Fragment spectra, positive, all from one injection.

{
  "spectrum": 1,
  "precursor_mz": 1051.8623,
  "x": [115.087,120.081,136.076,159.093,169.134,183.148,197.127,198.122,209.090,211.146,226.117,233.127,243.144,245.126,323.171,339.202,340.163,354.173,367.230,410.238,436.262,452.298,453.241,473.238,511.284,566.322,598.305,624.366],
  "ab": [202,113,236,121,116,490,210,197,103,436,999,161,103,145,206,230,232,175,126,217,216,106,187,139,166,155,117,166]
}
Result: Low-mass fragments fit 169.134 C9H17N2O+, 136.076 C8H10NO+, 120.081 C8H10N+, 115.087 C5H11N2O+. Possible markers: 136.076 (tyrosine immonium). RT 305 s.

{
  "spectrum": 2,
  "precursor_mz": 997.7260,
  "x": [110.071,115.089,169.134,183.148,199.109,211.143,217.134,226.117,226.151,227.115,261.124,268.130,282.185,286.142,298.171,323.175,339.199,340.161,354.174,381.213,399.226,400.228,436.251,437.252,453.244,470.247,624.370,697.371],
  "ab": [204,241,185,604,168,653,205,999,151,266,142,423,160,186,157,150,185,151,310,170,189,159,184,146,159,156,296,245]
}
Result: Low-mass fragments fit 169.134 C9H17N2O+, 110.071 C5H8N3+. Possible markers: 110.071 (histidine immonium). RT 313 s.

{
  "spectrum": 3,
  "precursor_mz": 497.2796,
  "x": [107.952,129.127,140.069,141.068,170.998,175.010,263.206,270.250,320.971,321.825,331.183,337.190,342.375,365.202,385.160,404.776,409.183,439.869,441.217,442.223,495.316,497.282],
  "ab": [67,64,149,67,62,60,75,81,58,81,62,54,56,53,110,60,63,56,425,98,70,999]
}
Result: Composition C28H43NaO4P+; not identified further. This ion alone may not settle the call. RT 495 s.

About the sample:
Sample origin: Homo sapiens
MS platform: maXis
Method: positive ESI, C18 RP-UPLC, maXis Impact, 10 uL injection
Clinical group: healthy
Extract: methanol-water (4:1)
Material: breast milk
